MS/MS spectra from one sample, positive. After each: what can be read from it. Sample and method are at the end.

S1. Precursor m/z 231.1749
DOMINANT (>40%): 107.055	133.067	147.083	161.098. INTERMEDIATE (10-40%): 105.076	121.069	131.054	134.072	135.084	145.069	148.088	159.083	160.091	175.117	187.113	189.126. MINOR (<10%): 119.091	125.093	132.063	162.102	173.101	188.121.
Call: Ion formula probably C16H23O+. The call may need more than this one scan. Much of the strong signal is not assigned to this ion. Eluted at 6.2 min.

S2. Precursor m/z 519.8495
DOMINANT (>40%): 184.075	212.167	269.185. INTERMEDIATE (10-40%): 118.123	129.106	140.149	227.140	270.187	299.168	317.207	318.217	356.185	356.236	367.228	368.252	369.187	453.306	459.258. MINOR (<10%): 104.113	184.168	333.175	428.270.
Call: Small ions: 118.123 C6H16NO+. Eluted at 6.3 min.

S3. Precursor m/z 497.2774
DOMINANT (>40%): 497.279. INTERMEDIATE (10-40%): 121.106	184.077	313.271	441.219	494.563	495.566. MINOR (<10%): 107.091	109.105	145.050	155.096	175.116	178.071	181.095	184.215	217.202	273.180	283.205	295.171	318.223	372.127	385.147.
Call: Precursor loses C4H8 to 441.219. Eluted at 7.1 min.

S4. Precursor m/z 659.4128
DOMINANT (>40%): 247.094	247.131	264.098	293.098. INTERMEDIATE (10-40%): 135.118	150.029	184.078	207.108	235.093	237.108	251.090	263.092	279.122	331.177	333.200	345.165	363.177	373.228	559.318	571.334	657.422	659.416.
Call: Small ions: 135.118 C10H15+. Eluted at 7.3 min.

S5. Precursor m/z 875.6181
DOMINANT (>40%): 449.302 [C28H42NaO3+]. INTERMEDIATE (10-40%): 450.303	467.311. MINOR (<10%): 121.107	132.101	184.073	229.198	283.067	324.173	451.310 [C26H43O6+]	452.312	453.340	465.327 [C27H45O6+]	468.315	527.309	603.354	697.395	701.444	713.462	745.457	785.488	873.569.
Call: Ion formula probably C56H84NaO6+. Eluted at 8.0 min.

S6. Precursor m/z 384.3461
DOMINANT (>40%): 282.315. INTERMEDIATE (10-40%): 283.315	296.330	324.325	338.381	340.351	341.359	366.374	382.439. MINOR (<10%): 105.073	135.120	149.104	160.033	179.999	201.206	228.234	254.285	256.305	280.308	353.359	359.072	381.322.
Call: The ion is C23H46NO3+. Eluted at 8.9 min.

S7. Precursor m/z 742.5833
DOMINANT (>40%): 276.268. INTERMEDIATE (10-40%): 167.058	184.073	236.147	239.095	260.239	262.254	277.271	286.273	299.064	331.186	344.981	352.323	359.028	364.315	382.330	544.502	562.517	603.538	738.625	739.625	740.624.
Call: Ion formula probably C42H80NO9+. Eluted at 9.0 min.

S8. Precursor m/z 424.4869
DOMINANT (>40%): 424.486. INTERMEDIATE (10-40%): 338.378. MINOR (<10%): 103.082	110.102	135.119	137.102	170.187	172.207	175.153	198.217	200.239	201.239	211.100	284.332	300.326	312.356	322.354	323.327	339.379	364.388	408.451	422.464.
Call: The ion is C29H62N+. Eluted at 10.2 min.

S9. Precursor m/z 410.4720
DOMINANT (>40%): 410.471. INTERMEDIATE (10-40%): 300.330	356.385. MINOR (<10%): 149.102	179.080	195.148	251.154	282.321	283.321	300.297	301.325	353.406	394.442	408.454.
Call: Ion formula probably C28H60N+. Eluted at 11.2 min.

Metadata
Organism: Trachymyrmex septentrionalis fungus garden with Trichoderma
Acquired on: impact
Study design: Extracts of Trachymyrmex septentrionalis fungus garden and ants (adults, and treated groups) colonized or treated with three Trichoderma strains, compared with PBS control. The design aims to profile metabolites produced by Trichoderma in fungus gardens.
Sample: material: fungus garden; extract: dichloromethane-methanol 2:1
Project: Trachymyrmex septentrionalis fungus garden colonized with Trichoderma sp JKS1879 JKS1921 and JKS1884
